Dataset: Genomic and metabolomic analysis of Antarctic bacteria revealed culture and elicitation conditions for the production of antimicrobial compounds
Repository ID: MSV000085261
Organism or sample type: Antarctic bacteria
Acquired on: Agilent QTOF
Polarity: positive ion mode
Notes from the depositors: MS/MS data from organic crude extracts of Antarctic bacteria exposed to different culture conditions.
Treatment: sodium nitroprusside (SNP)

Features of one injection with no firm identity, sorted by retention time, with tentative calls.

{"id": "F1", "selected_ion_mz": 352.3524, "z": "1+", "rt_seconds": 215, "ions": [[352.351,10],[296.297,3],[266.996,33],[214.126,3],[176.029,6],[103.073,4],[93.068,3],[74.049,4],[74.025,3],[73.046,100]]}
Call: Reads as siloxane background ion.

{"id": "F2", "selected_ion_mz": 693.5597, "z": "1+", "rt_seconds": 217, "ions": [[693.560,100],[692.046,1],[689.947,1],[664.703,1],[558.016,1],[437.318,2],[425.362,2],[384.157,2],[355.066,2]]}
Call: Best ion formula, uncertain: C40H78NaO7+. A better scan would help confirm this.

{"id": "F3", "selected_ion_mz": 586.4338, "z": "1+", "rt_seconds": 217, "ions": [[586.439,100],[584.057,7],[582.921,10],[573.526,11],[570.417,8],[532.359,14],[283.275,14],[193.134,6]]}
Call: Best ion formula, uncertain: C36H61NO3P+. A better scan would help confirm this.
